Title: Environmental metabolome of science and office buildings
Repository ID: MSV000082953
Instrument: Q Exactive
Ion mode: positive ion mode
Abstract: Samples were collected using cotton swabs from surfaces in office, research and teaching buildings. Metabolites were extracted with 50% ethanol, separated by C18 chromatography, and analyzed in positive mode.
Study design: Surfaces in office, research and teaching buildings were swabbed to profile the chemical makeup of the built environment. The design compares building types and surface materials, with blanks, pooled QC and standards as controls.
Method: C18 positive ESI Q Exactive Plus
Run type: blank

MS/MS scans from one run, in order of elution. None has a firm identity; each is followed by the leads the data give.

spec = Spectrum(title="F1", retention_time_s=396, parent_mz=201.1123, precursor_charge="1+", mz_values=[67.054, 71.049, 81.070, 95.049, 95.086, 114.055, 114.091, 119.086, 119.957, 128.951, 137.096, 137.968, 146.961, 155.070, 159.158, 165.091, 183.101, 201.111], intensity_values=[18, 36, 45, 18, 67, 63, 42, 60, 41, 54, 80, 19, 35, 33, 29, 50, 20, 100], label=["C5H7+", "C4H7O+", "C6H9+", "C6H7O+", "C7H11+", "", "", "C9H11+ (loss of CH6O4)", "", "", "C9H13O+ (loss of CH2O2 + H2O)", "", "", "C8H11O3+ (loss of C2H6O)", "", "C10H13O2+ (loss of 2 H2O)", "C10H15O3+ (loss of H2O)", "C10H17O4+ precursor"])
-> Ion C10H17O4+, likely [M+H]+ of C10H16O4; structure open.

spec = Spectrum(title="F2", retention_time_s=428, parent_mz=239.1283, precursor_charge="1+", mz_values=[57.070, 59.049, 69.070, 81.070, 89.060, 93.070, 95.049, 95.085, 99.044, 105.034, 119.085, 133.086, 133.101, 153.090, 163.075, 221.116, 221.153, 239.127], intensity_values=[10, 17, 10, 10, 100, 8, 28, 28, 29, 42, 8, 45, 9, 8, 30, 9, 9, 10], label=["C4H9+", "C3H7O+", "C5H9+", "C6H9+", "C4H9O2+", "C7H9+", "C6H7O+", "C7H11+", "C5H7O2+", "C7H5O+", "C9H11+", "C6H13O3+", "C10H13+", "C9H13O2+ (loss of C4H6O2)", "C10H11O2+ (loss of C3H8O2)", "C13H17O3+ (loss of H2O)", "", "C13H19O4+ precursor"])
-> Ion C13H19O4+, likely [M+H]+ of C13H18O4; structure open.

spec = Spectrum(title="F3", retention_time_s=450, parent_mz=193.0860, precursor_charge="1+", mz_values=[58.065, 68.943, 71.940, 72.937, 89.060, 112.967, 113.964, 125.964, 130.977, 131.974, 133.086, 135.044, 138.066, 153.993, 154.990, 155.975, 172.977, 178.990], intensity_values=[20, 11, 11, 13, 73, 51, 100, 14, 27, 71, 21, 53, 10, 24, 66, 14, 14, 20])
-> Tentative composition C11H13O3+. Much of the strong signal is not assigned to this ion.

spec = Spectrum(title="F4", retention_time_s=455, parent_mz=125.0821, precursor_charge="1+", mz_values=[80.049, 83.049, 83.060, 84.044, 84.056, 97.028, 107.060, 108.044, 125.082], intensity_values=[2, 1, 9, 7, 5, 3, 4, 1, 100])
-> Composition C5H9N4+; not identified further.

spec = Spectrum(title="F5", retention_time_s=458, parent_mz=428.3728, precursor_charge="1+", mz_values=[57.070, 90.977, 114.900, 311.294, 312.298, 367.406, 428.373], intensity_values=[2, 3, 2, 100, 11, 2, 27], label=["", "", "", "C20H39O2+", "", "", "C25H50NO4+ precursor"])
-> Tentative composition C25H50NO4+. This scan alone may not settle the call.

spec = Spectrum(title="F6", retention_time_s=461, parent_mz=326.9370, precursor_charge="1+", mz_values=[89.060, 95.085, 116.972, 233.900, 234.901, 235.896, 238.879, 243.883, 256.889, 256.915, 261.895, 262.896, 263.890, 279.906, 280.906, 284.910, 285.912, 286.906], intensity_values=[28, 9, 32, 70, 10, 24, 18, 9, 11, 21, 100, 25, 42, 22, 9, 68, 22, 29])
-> Likely inorganic or metal-containing ion.

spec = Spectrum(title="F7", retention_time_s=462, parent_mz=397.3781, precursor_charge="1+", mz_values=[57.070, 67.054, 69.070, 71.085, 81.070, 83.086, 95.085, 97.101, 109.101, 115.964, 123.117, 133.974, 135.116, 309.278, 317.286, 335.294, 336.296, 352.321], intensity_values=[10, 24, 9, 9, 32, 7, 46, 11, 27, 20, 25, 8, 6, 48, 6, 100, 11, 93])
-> Mass differences fit C2H7N to 352.321. Small ions: 123.117 C9H15+, 109.101 C8H13+, 97.101 C7H13+, 95.085 C7H11+, 83.086 C6H11+, 81.070 C6H9+, 71.085 C5H11+, 69.070 C5H9+, 67.054 C5H7+, 57.070 C4H9+. Ranked ion formulas (unconfirmed): C24H49N2O2+ (score 0.17, explains 66%).

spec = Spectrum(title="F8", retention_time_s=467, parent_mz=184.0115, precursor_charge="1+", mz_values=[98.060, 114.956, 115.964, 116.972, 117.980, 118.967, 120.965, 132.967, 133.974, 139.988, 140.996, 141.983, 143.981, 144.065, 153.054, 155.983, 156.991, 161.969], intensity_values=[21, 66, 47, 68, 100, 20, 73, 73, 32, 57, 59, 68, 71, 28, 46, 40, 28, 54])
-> Likely inorganic or metal-containing ion.

spec = Spectrum(title="F9", retention_time_s=472, parent_mz=638.6060, precursor_charge="1+", mz_values=[206.817, 283.263, 284.266, 311.294, 312.299, 621.651, 638.609], intensity_values=[4, 98, 5, 100, 7, 3, 34], label=["", "C18H35O2+", "", "C20H39O2+", "", "", "C40H80NO4+ precursor"])
-> Tentative composition C40H80NO4+.

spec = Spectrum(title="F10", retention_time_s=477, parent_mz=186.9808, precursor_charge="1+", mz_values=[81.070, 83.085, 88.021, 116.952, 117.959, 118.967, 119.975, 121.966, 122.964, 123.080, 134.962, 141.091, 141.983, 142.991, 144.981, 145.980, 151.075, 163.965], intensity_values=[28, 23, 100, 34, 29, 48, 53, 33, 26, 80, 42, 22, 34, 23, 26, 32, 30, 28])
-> Likely inorganic or metal-containing ion.

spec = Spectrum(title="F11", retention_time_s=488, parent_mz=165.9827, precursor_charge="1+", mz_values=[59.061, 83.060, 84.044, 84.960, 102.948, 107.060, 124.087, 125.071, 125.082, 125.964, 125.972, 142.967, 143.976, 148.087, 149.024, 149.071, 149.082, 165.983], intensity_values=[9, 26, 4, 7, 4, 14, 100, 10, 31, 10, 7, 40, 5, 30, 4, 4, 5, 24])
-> Not annotated.

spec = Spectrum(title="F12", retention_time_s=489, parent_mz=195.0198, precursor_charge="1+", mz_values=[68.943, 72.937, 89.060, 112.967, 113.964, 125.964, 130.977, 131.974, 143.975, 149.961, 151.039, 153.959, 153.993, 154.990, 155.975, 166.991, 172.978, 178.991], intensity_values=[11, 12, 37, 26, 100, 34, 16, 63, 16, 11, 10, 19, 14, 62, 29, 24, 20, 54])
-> Mass differences fit C2H7N to 149.961.

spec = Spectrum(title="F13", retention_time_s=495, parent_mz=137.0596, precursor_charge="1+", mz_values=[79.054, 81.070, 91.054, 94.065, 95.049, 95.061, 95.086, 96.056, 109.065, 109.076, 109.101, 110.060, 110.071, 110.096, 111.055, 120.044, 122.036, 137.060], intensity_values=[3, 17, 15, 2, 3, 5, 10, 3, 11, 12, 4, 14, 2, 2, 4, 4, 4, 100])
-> Ion C8H9O2+, likely [M+H]+ of C8H8O2; structure open.

spec = Spectrum(title="F14", retention_time_s=498, parent_mz=640.4610, precursor_charge="1+", mz_values=[57.070, 89.060, 103.039, 255.232, 283.263, 284.266, 311.294, 312.298], intensity_values=[2, 5, 7, 3, 100, 18, 15, 7], label=["", "C4H9O2+", "C4H7O3+", "", "C18H35O2+", "", "C20H39O2+", ""])
-> Tentatively CCCCCCCCCCCCCCCC(=O)OCCOCCOCCOCCOCCOCCOCCOCC(=O)O or a related isomer (C32H62O11, [M+NH4]+).
Candidates for C32H62O11 [M+NH4]+, with the chance of each: CCCCCCCCCCCCCCCC(=O)OCCOCCOCCOCCOCCOCCOCCOCC(=O)O, p=0.67; other, p=0.33

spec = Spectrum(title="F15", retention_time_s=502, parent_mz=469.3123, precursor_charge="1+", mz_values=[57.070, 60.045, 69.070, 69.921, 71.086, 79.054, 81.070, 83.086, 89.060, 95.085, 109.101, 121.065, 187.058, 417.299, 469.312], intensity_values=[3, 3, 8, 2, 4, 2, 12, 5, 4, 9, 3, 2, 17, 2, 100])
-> Small ions: 109.101 C8H13+, 95.085 C7H11+, 89.060 C4H9O2+, 83.086 C6H11+, 81.070 C6H9+, 79.054 C6H7+, 71.086 C5H11+, 69.070 C5H9+, 60.045 C2H6NO+, 57.070 C4H9+. Possible markers: 89.060 (polyethylene glycol unit).

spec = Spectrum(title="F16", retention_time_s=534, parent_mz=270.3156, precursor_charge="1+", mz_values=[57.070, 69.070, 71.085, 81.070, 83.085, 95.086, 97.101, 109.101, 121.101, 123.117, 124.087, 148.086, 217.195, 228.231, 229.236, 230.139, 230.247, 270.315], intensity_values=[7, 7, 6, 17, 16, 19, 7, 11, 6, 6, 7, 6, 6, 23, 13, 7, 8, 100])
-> Tentative composition C18H40N+. This scan alone may not settle the call.

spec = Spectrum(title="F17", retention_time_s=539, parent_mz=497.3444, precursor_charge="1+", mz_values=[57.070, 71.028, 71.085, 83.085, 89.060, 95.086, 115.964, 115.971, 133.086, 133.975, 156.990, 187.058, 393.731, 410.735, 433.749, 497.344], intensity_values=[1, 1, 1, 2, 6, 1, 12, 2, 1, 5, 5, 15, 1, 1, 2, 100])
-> Small ions: 133.086 C6H13O3+, 95.086 C7H11+, 89.060 C4H9O2+, 83.085 C6H11+, 71.085 C5H11+, 57.070 C4H9+. Possible markers: 89.060 (polyethylene glycol unit).

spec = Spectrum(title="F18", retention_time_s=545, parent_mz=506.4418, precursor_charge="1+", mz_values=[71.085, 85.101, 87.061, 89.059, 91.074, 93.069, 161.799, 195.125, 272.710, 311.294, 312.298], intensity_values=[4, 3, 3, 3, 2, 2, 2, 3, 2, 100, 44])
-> Tentative composition C28H60NO6+. Much of the strong signal is not assigned to this ion.

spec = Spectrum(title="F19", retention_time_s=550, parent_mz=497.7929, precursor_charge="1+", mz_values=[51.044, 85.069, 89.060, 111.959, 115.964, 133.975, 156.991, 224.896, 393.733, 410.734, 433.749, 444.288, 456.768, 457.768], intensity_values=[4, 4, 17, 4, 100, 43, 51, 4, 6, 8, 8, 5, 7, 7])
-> Likely inorganic or metal-containing ion.

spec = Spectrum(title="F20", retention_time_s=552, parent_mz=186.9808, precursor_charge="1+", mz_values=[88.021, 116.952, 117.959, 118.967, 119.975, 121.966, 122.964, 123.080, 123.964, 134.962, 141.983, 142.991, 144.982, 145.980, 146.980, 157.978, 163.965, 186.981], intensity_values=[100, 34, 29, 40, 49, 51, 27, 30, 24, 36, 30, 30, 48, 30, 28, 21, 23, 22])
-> Likely metal adduct ion.

spec = Spectrum(title="F21", retention_time_s=583, parent_mz=664.6221, precursor_charge="1+", mz_values=[57.070, 60.045, 81.070, 83.085, 262.253, 263.236, 280.264, 309.278, 310.282, 311.294, 312.298, 384.144, 440.205, 495.272, 496.267, 552.331, 608.392, 664.625], intensity_values=[15, 100, 8, 6, 7, 20, 50, 58, 7, 84, 6, 6, 8, 13, 28, 8, 7, 29], label=["C4H9+", "C2H6NO+", "C6H9+", "C6H11+", "C18H32N+", "C18H31O+", "C18H34NO+", "C20H37O2+", "", "C20H39O2+", "", "", "", "", "", "", "", "C42H82NO4+ precursor"])
-> Ion C42H82NO4+, likely [M]+ of C42H82NO4; structure open.
Candidates for C42H82NO4 [M]+, with the chance of each: CCCCCCCCC=CCCCCCCCC(=O)OCC[N+](C)(C)CCOC(=O)CCCCCCCCCCCCCCCCC (in silico), p=0.19; other, p=0.81

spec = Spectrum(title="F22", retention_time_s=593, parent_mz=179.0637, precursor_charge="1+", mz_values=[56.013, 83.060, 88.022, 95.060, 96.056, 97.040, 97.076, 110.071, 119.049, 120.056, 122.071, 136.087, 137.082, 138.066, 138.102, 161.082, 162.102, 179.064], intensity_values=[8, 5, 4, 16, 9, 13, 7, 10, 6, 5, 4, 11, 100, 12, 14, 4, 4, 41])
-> Small ions: 95.060 C5H7N2+.

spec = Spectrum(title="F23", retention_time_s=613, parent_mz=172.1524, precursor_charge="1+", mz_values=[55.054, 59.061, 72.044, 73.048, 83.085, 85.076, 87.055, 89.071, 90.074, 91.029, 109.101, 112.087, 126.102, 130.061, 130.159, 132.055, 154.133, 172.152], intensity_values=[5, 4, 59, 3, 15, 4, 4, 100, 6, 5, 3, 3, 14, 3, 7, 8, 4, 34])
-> Ion C9H19N2O+, likely [M+H]+ of C9H18N2O; structure open. What was isolated is the M+1 isotope of that ion.

spec = Spectrum(title="F24", retention_time_s=625, parent_mz=588.5540, precursor_charge="1+", mz_values=[57.070, 85.101, 178.053, 217.155, 255.231, 263.929, 269.247, 283.263, 297.280, 311.294, 321.162, 574.268, 588.555], intensity_values=[6, 5, 4, 4, 55, 4, 43, 100, 15, 17, 4, 4, 44], label=["C4H9+", "C6H13+", "", "", "C16H31O2+", "", "C17H33O2+", "C18H35O2+", "", "C20H39O2+", "", "", "C35H74NO5+ precursor"])
-> A weak lead: MG 32:0;O, C35H70O5, [M+NH4]+.

spec = Spectrum(title="F25", retention_time_s=629, parent_mz=761.5891, precursor_charge="1+", mz_values=[57.070, 59.049, 67.054, 71.085, 81.070, 83.085, 85.101, 95.085, 97.101, 99.092, 109.101, 211.094, 227.127, 309.279, 505.348, 546.375, 573.486, 761.588], intensity_values=[4, 3, 2, 4, 3, 2, 4, 8, 3, 2, 7, 23, 2, 12, 16, 2, 3, 100], label=["C4H9+", "C3H7O+", "C5H7+", "C5H11+", "C6H9+", "C6H11+", "C6H13+", "C7H11+", "C7H13+", "", "C8H13+", "C9H16NaO4+", "C12H19O4+", "C20H37O2+", "", "", "", "C44H82NaO8+ precursor"])
-> Tentative composition C44H82NaO8+.
